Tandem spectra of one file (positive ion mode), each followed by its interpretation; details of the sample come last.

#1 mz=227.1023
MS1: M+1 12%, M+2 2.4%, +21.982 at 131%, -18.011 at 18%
strong (>30%): 116.0705 [C5H10NO2+ loss of C5H5NO2] 142.0867 [C7H12NO2+ loss of C3H3NO2]
medium (5-30%): 111.8927 114.0909 [C6H12NO+ loss of C4H3NO3] 123.0925 [C7H11N2+ loss of C3H4O4] 123.8829 124.0771 [C7H10NO+ loss of C3H5NO3] 126.0907 [C7H12NO+ loss of C3H3NO3] 128.0512 133.9639 138.0513 143.8379 144.0831 144.8317 149.9070 165.1019 [C9H13N2O+ loss of CH2O3] 166.1039 167.0610 167.9210 169.9036 182.1352 182.7891 194.0905 215.9321
weak (<5%): 112.0053 117.0702 [C9H9+ loss of CH6N2O4] 120.9514 127.9974 [C4H2NO4+ loss of C6H13N] 132.9018 133.9069 150.0970 159.0771 [C6H11N2O3+ loss of C4H4O] 174.0908 178.0811 188.1091 213.7581
Call: Best ion formula, uncertain: C10H15N2O4+. Confidence 0.82. Retention time: 1.6 min. CE 15.

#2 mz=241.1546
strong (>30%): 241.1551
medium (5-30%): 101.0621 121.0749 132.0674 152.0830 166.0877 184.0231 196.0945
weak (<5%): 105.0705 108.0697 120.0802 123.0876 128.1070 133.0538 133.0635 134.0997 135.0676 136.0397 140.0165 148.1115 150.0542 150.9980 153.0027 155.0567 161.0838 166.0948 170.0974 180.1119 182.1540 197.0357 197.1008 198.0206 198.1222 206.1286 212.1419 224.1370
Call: Best ion formula, uncertain: C12H21N2O3+. This spectrum alone may not be enough to confirm it. Retention time: 1.6 min. CE 15.

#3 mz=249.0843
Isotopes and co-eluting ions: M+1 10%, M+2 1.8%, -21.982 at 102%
strong (>30%): 108.9598 110.0706 119.0350 [C4H7O4+ loss of C6H7N2Na] 119.0475 [C6H8NaO+ loss of C4H6N2O3] 120.0816 [C8H10N+ loss of C2H4NNaO4] 128.0563 135.0676 136.0603 [C4H10NO4+ loss of C6H4NNa] 136.0647 137.0446 141.0764 143.0497 145.0278 [C9H5O2+ loss of CH9N2NaO2] 145.0787 147.0547 [C8H7N2O+ loss of C2H7NaO3] 148.0588 160.0641 161.0769 162.0771 [C6H12NO4+ loss of C4H2NNa] 192.0502 194.0544 206.0749 208.7785 215.1235 230.1153 249.0855 [C10H14N2NaO4+ (precursor)]
medium (5-30%): 118.9417 128.1633 146.0857 147.0890 [C7H12N2Na+ loss of C3H2O4] 149.0960 150.0611 160.0864 188.0731 192.1201 193.0253
Call: Best ion formula, uncertain: C10H14N2NaO4+. This ion alone may not settle the call. Confidence 0.77. Retention time: 1.7 min. CE 15.

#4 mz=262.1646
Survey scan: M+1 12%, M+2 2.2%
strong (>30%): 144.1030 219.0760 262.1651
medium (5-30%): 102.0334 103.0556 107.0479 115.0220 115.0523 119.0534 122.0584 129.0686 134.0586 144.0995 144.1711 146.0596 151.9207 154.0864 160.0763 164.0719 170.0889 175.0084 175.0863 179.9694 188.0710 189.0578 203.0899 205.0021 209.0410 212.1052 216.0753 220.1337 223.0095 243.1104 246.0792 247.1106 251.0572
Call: Losses from the precursor: C3H9N to 203.0899. By mass alone: 144.1030 C7H14NO2+. No formula scored well. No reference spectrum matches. Retention time: 1.7 min. CE 15.

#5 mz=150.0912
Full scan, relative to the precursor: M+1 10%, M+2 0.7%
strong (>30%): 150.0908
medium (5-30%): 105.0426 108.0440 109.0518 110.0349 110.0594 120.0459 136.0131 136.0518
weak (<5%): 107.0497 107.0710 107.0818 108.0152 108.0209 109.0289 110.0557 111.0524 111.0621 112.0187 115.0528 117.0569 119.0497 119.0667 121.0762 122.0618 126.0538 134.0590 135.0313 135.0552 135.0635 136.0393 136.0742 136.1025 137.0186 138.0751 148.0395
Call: The ion is C9H12NO+. A better scan would help confirm this. Retention time: 1.7 min. CE 15.

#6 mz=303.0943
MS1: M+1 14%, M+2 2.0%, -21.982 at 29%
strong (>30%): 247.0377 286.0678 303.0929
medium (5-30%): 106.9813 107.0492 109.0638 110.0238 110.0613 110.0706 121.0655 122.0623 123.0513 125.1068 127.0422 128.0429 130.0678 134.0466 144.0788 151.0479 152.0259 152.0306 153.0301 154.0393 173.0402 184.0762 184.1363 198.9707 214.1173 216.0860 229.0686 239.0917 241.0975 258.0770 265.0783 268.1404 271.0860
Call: Losses from the precursor: NH3 to 286.0678. By mass alone: 110.0613 C6H8NO+, 110.0238 C5H4NO2+. No formula scored well. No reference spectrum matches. Retention time: 1.7 min. CE 15.

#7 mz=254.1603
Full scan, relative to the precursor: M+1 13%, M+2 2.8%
strong (>30%): 108.0440 [C6H6NO+ loss of C5H14N4O] 110.0358 [C4H4N3O+ loss of C7H16N2O] 117.0573 118.0628 120.0419 120.0826 122.0574 122.0619 123.0661 127.0422 132.0796 [C9H10N+ loss of C2H10N4O2] 134.0582 145.0768 [C9H9N2+ loss of C2H11N3O2] 146.0585 146.0964 147.0927 [C9H11N2+ loss of C2H9N3O2] 148.0822 149.0580 150.0927 [C9H12NO+ loss of C2H8N4O] 160.0766 163.0885 164.0667 172.0717 174.0934
medium (5-30%): 104.0484 [C7H6N+ loss of C4H14N4O2] 105.0592 107.0611 [C6H7N2+ loss of C5H13N3O2] 126.1340 134.0835 135.0675 [C6H7N4+ loss of C5H13NO2] 144.1013 [C7H14NO2+ loss of C4H6N4] 148.1156 159.0671 [C8H7N4+ loss of C3H13NO2] 161.1084 [C10H13N2+ loss of CH7N3O2] 179.0994 183.0683
Call: [M+H]+ of C11H19N5O2; a weak lead is Verpacamide A, NC(N)=NCCCC1NC(=O)C2CCCN2C1=O or something close to it. Likely class: Carboxylic acids and derivatives. A better scan would help confirm this. Confidence 0.62. Retention time: 1.8 min. CE 15.
Structure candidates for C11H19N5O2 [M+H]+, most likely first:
- Verpacamide A, NC(N)=NCCCC1NC(=O)C2CCCN2C1=O: 0.62
- something else: 0.38

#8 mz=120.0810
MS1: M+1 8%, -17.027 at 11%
strong (>30%): 103.0544 [C8H7+ loss of NH3] 120.0804 [C8H10N+ (precursor)]
medium (5-30%): 104.0586 118.0650
weak (<5%): 101.0310 101.9529 102.0464 103.0886 103.8761 104.0482 105.8704 106.1075 107.0725 110.0953 111.0413 112.8594 114.0046 114.0904 115.8531 115.9026 116.8759 117.0365 117.1178
Call: Best ion formula, uncertain: C8H10N+. May be an in-source fragment. Confidence 0.72. Retention time: 1.8 min. CE 15.

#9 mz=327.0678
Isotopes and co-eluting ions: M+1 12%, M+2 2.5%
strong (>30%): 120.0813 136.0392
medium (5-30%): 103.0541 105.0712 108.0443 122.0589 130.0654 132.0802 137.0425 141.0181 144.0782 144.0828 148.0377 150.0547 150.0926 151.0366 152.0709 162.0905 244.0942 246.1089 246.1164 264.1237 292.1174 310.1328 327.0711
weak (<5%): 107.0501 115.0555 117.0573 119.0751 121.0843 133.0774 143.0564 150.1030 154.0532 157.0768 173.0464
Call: Losses from the precursor: C6H8O6 to 151.0366. By mass alone: 150.0926 C9H12NO+, 120.0813 C8H10N+, 103.0541 C8H7+. Commonly read as 120.0813 (phenylalanine immonium), though other structures fit. Formula candidates: C10H19N2O6S2+ (score 0.15, explains 81%); C12H16N4O3PS+ (score 0.09, explains 87%). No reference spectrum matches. Retention time: 1.8 min. CE 15.

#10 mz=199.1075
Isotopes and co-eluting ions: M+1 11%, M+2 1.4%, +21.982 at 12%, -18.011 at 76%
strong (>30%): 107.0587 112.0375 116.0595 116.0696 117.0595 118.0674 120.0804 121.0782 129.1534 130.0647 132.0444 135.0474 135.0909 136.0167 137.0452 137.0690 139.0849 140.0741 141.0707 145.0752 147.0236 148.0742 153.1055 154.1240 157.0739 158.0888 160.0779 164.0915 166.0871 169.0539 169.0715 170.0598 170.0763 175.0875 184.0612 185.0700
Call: The ion is C9H15N2O3+. A better scan would help confirm this. Some main peaks are unassigned, so the spectrum may be mixed. Retention time: 1.8 min. CE 15.

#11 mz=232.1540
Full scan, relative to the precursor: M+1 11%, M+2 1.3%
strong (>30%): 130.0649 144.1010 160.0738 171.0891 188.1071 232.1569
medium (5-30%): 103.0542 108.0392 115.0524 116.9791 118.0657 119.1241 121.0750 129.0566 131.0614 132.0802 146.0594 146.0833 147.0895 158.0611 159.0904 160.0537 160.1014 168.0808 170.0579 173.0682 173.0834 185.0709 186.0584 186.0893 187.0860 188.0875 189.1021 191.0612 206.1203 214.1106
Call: Best ion formula, uncertain: C11H22NO4+. A better scan would help confirm this. Some main peaks are unassigned, so the spectrum may be mixed. Retention time: 1.9 min. CE 15.

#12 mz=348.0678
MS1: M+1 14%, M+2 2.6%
strong (>30%): 132.0444 [C8H6NO+] 172.0375 [C8H7NNaO2+ loss of C6H8O6] 348.0686 [C14H15NNaO8+ (precursor)]
medium (5-30%): 104.0478 [C5H7NNa+] 111.0541 120.0806 [C8H10N+] 132.0820 [C9H10N+] 134.0586 [C6H9NNaO+] 137.0603 [C8H9O2+] 138.0370 149.0579 [C7H10NaO2+ loss of C7H5NO6] 152.0697 153.0550 [C8H9O3+ loss of C6H6NNaO5] 165.0681 166.0669 173.0410 173.0709 174.0381 [C4H9NNaO5+ loss of C10H6O3] 174.0523 [C8H9NNaO2+ loss of C6H6O6] 174.0905 174.1518 175.0868 176.0672 [C8H11NNaO2+ loss of C6H4O6] 176.0712 [C10H10NO2+ loss of C4H5NaO6] 176.1096 177.0545 [C10H9O3+ loss of C4H6NNaO5] 189.1168 207.1033 [C12H15O3+ loss of C2NNaO5] 212.1037 213.0492 221.1283 267.1317 283.1024 289.0904 292.0795 313.1558
Call: Ion C14H15NNaO8+, likely [M+Na]+ of C14H15NO8; structure open. Likely class: Organooxygen compounds. A better scan would help confirm this. Confidence 0.72. Retention time: 1.9 min. CE 15.

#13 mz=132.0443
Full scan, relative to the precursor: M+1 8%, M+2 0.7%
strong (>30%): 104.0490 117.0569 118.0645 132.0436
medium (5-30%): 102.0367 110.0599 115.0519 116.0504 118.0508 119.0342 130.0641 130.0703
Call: Losses from the precursor: CO to 104.0490. By mass alone: 116.0504 C8H6N+. No formula scored well. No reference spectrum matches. Retention time: 1.9 min. CE 15.

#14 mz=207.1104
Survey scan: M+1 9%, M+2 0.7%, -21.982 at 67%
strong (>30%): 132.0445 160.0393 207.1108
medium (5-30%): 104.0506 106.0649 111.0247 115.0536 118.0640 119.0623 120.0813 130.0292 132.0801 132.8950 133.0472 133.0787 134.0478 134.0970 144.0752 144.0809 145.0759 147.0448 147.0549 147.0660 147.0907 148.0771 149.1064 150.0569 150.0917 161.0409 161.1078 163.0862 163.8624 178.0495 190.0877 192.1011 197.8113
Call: The ion is C9H16N2NaO2+. This ion alone may not settle the call. Some main peaks are unassigned, so the spectrum may be mixed. Retention time: 2.0 min. CE 15.

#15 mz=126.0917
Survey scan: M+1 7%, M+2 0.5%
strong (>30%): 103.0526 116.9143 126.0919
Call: Best ion formula, uncertain: C7H12NO+. A better scan would help confirm this. Retention time: 2.0 min. CE 15.

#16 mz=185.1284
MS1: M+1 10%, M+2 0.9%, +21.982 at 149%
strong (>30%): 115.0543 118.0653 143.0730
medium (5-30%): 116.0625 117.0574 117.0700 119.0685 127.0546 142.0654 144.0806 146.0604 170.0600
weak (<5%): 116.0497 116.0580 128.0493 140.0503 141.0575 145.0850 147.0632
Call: Best ion formula, uncertain: C9H17N2O2+. Some main peaks are unassigned, so the spectrum may be mixed. Retention time: 2.0 min. CE 15.

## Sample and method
MS platform: Waters SYNAPT G2-S
